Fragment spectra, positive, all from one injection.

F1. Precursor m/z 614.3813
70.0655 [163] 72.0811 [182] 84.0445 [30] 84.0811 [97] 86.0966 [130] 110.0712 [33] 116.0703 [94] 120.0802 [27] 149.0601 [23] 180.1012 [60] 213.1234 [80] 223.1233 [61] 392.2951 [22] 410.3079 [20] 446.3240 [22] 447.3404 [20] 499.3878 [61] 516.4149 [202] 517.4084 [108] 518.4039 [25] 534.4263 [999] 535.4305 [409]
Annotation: Precursor loses SO3 to 534.4263. Small ions: 116.0703 C5H10NO2+, 86.0966 C5H12N+, 84.0811 C5H10N+, 72.0811 C4H10N+, 70.0655 C4H8N+. No confident formula. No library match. tR 180 s.

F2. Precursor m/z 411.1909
72.0811 [42][C4H10N+] 81.0699 [22] 89.1074 [40] 125.0961 [33] 145.0284 [213][C9H5O2+] 147.0440 [373][C9H7O2+ coumaroyl acylium] 148.0473 [28] 177.0546 [999][C10H9O3+ feruloyl acylium] 178.0579 [110] 189.1121 [55][C9H17O4+] 218.1177 [61][C13H16NO2+ (piece *CCCCNC(=O)C=Cc1ccc(O)cc1)] 235.1440 [239][C13H19N2O2+ (piece *NCCCCNC(=O)C=Cc1ccc(O)cc1)] 236.1474 [39] 248.1277 [31] 265.1543 [204][C14H21N2O3+] 266.1577 [32] 277.2159 [45] 393.2263 [36] 411.1908 [22][precursor]
Annotation: Likely COc1cc(C=CC(=O)NCCCCNC(=O)C=Cc2ccc(O)cc2)ccc1O (C23H26N2O5, [M+H]+). tR 187 s.
Structure candidates for C23H26N2O5 [M+H]+, most likely first: COc1cc(C=CC(=O)NCCCCNC(=O)C=Cc2ccc(O)cc2)ccc1O, p=0.72; Coumaroyl feruloylputrescine, COc1cc(C=CC(=O)N(CCCCN)C(=O)C=Cc2ccc(O)cc2)ccc1O, p=0.04; none of these, p=0.24

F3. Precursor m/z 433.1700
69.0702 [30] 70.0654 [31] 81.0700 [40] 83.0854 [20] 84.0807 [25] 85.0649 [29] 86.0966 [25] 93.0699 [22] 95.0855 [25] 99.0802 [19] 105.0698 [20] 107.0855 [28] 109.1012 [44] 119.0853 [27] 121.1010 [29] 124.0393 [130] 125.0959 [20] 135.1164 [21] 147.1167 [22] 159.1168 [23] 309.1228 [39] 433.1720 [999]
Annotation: Small ions: 159.1168 C12H15+, 147.1167 C11H15+, 135.1164 C10H15+, 119.0853 C9H11+, 109.1012 C8H13+, 107.0855 C8H11+, 105.0698 C8H9+, 95.0855 C7H11+, 93.0699 C7H9+, 86.0966 C5H12N+, 85.0649 C5H9O+, 84.0807 C5H10N+, 83.0854 C6H11+, 81.0700 C6H9+, 70.0654 C4H8N+, 69.0702 C5H9+. No confident formula. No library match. tR 188 s.

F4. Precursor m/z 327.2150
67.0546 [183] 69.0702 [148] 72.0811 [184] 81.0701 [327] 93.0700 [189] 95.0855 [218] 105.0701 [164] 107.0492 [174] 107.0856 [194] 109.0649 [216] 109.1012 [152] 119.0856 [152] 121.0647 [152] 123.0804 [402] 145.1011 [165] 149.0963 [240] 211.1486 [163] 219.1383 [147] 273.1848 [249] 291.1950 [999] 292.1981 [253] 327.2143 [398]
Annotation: Precursor loses 2 H2O to 291.1950, 3 H2O to 273.1848. Small ions: 149.0963 C10H13O+, 145.1011 C11H13+, 119.0856 C9H11+, 109.1012 C8H13+, 109.0649 C7H9O+, 107.0856 C8H11+, 107.0492 C7H7O+, 105.0701 C8H9+, 95.0855 C7H11+, 93.0700 C7H9+, 81.0701 C6H9+, 72.0811 C4H10N+, 69.0702 C5H9+, 67.0546 C5H7+. No confident formula. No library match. tR 187 s.

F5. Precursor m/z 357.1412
74.0717 [257] 81.0701 [395][C6H9+] 85.0650 [211][C5H9O+] 86.0964 [245][C5H12N+] 93.0700 [221][C7H9+] 95.0856 [303][C7H11+] 107.0857 [373][C8H11+] 109.0650 [259][C7H9O+] 109.1013 [281][C8H13+] 121.1013 [217] 146.0633 [366] 153.0910 [806][C9H13O2+] 162.0584 [253] 194.0637 [445] 210.0585 [432] 229.1588 [326][C16H21O+] 275.1634 [351] 281.1255 [353][C15H18N2NaO2+] 293.1377 [463] 325.1157 [999][C16H18N2NaO4+] 326.1185 [218] 357.1390 [410][precursor]
Annotation: Ion formula probably C17H22N2NaO5+. Another ion of the same compound would help confirm this. tR 181 s.

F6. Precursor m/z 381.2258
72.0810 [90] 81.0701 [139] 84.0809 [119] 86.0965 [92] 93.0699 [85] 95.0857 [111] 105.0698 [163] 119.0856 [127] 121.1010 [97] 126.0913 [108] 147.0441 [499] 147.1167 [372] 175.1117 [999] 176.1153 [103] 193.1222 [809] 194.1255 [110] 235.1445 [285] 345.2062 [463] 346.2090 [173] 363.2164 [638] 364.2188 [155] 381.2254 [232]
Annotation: Precursor loses H2O to 363.2164, 2 H2O to 345.2062. Small ions: 147.1167 C11H15+, 119.0856 C9H11+, 105.0698 C8H9+, 95.0857 C7H11+, 93.0699 C7H9+, 86.0965 C5H12N+, 84.0809 C5H10N+, 81.0701 C6H9+, 72.0810 C4H10N+. Formula candidates: C20H30N4NaO2+ (92% of fragment height). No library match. tR 185 s.

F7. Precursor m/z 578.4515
70.0654 [39][C4H8N+] 72.0812 [45][C4H10N+] 84.0808 [35][C5H10N+] 86.0963 [38][C5H12N+] 89.0597 [41] 100.0756 [93][C5H10NO+] 110.0712 [13] 114.0914 [67][C6H12NO+] 116.0704 [30][C5H10NO2+] 120.0805 [13] 171.1491 [36][C9H19N2O+] 180.1018 [30][C10H14NO2+] 188.1757 [32][C9H22N3O+] 267.1568 [19] 333.0629 [44] 412.3219 [33] 430.3317 [74][C27H44NO3+] 448.3419 [372][C27H46NO4+] 449.3453 [127] 542.4301 [30][C33H56N3O3+] 560.4421 [31][C33H58N3O4+] 578.4528 [999][precursor]
Annotation: [M+H]+ of C33H59N3O5; best candidate, uncertain: CC(=O)NCCCCNCCCNC(=O)CCC(C)C1CCC2C3C(O)C(O)C4CC(O)CCC4(C)C3CCC12C. Class: Steroids and steroid derivatives. tR 183 s.
Structure candidates for C33H59N3O5 [M+H]+, most likely first: CC(=O)NCCCCNCCCNC(=O)CCC(C)C1CCC2C3C(O)C(O)C4CC(O)CCC4(C)C3CCC12C, p=0.53; N-acetyl-spermidine-CA, CC(=O)NCCCCNCCCNC(=O)CCC(C)C1CCC2C3C(O)CC4CC(O)CCC4(C)C3CC(O)C12C, p=0.05; none of these, p=0.42

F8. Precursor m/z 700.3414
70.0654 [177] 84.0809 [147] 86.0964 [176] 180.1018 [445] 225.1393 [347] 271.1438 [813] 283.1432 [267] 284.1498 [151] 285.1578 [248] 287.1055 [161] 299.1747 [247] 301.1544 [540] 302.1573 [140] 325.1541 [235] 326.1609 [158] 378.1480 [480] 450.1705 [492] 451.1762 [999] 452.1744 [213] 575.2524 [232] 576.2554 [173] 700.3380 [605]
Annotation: Small ions: 86.0964 C5H12N+, 84.0809 C5H10N+, 70.0654 C4H8N+. No confident formula. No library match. tR 188 s.

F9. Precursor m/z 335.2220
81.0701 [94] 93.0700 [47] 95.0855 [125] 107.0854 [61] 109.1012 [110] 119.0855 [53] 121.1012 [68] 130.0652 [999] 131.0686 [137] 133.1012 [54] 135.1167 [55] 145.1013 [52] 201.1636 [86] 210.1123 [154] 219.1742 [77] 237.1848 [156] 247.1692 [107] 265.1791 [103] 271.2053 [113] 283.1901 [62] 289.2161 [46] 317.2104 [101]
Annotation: Ion formula probably C20H31O4+. Some main peaks are unassigned, so the spectrum may be mixed. tR 188 s.

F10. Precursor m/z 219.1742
56.9652 [6] 105.0697 [6] 107.0491 [12][C7H7O+] 107.0855 [5] 119.0854 [10][C9H11+] 121.1010 [13] 123.0803 [5] 133.0647 [6] 133.1010 [9] 161.1328 [9][C12H17+] 173.1331 [5] 175.1477 [5] 186.0437 [16] 191.1430 [11][C13H19O+] 195.0486 [11] 203.1430 [170][C14H19O+] 204.1465 [25] 219.1743 [999][precursor]
Annotation: Ion formula probably C15H23O+. tR 181 s.
Structure candidates for C15H22O [M+H]+, most likely first: 3,5-Di-tert-butylbenzaldehyde, CC(C)(C)c1cc(C=O)cc(C(C)(C)C)c1, p=0.38; none of these, p=0.62

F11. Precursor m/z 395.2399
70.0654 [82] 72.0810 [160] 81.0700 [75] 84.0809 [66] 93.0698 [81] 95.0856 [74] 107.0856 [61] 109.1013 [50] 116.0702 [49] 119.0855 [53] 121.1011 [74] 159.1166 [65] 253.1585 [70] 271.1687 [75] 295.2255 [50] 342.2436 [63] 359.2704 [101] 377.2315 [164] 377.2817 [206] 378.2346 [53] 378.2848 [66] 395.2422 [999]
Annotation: Small ions: 159.1166 C12H15+, 119.0855 C9H11+, 116.0702 C5H10NO2+, 109.1013 C8H13+, 107.0856 C8H11+, 95.0856 C7H11+, 93.0698 C7H9+, 84.0809 C5H10N+, 81.0700 C6H9+, 72.0810 C4H10N+, 70.0654 C4H8N+. No confident formula. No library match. tR 181 s.

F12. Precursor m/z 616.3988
72.0810 [215][C4H10N+] 112.0756 [30] 394.3105 [91][C19H44N3O3S+] 395.3123 [31] 411.3378 [26] 412.3202 [81] 413.3232 [25] 429.3484 [31] 430.3310 [60][C27H44NO3+] 447.3595 [28] 448.3431 [24] 465.3706 [25] 483.3945 [43] 500.4208 [40] 501.4049 [139] 502.4079 [41] 518.4313 [999][C31H56N3O3+] 519.4331 [439] 520.4210 [24] 536.4418 [865][C31H58N3O4+] 537.4453 [340] 616.3983 [31][precursor]
Annotation: Ion C31H58N3O7S+, likely [M+H]+ of C31H57N3O7S; structure open. tR 186 s.
Structure candidates for C31H57N3O7S [M+H]+, most likely first: CC(CCC(=O)NCCCCNCCCN)C1CCC2C3C(O)CC4CC(OS(=O)(=O)O)CCC4(C)C3CC(O)C12C (in silico), p=0.07; CC(CCC(=O)NCCCNCCCCN)C1CCC2C3C(O)CC4CC(OS(=O)(=O)O)CCC4(C)C3CC(O)C12C (in silico), p=0.07; none of these, p=0.86

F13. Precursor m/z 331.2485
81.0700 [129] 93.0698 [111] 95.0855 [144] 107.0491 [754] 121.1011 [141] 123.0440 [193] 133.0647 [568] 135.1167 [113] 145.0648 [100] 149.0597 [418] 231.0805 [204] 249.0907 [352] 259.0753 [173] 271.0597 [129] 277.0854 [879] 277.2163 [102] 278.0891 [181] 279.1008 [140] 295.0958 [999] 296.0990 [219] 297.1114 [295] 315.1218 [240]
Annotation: Ion formula probably C18H35O5+. Some main peaks are unassigned, so the spectrum may be mixed. tR 181 s.

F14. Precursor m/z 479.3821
70.0656 [156][C4H8N+] 72.0810 [467][C4H10N+] 81.0700 [110][C6H9+] 84.0810 [198][C5H10N+] 86.0963 [123][C5H12N+] 89.1073 [81][C4H13N2+] 95.0854 [102][C7H11+] 105.0697 [84][C8H9+] 107.0855 [82][C8H11+] 109.1011 [92][C8H13+] 110.0711 [85] 116.0704 [103][C5H10NO2+] 119.0852 [104][C9H11+] 121.1006 [111] 126.0216 [87] 156.0767 [147] 180.1018 [124][C10H14NO2+] 182.1283 [78] 297.1211 [85] 443.3630 [77][C28H47N2O2+] 462.3567 [206][C28H48NO4+] 479.3840 [999][precursor]
Annotation: Tentatively Putrescine-CA, CC(CCC(=O)NCCCCN)C1CCC2C3C(O)CC4CC(O)CCC4(C)C3CC(O)C12C or a related isomer (C28H50N2O4, [M+H]+). A better scan would help confirm this. tR 183 s.

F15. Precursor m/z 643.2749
70.0653 [226][C4H8N+] 72.0811 [119][C4H10N+] 84.0808 [178][C5H10N+] 86.0965 [234][C5H12N+] 87.0442 [72][C4H7O2+] 89.0597 [552] 102.0675 [58] 116.0705 [130][C5H10NO2+] 133.0856 [219] 163.0603 [182][C6H11O5+] 177.1125 [67] 180.1018 [137][C10H14NO2+] 188.0687 [121][C9H11NNaO2+] 206.1174 [122][C12H16NO2+] 291.1466 [128] 313.1512 [403] 335.1365 [999] 336.1382 [223] 395.1583 [70] 475.2057 [62] 599.2847 [838][C32H40N4NaO6+] 600.2871 [384]
Annotation: Ion C33H40N4NaO8+, likely [M+Na]+ of C33H40N4O8; structure open. A better scan would help confirm this. tR 189 s.

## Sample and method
Species: Mus musculus
MS platform: Q Exactive
Study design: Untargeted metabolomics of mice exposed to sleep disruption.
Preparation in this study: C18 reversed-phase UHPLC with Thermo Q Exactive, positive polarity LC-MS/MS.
Sample metadata: treatment: sleep disruption (group not specified); strain: C57BL/6N; method: C18 reversed-phase UHPLC, positive mode, Q Exactive
Title: ONR MouseStudy
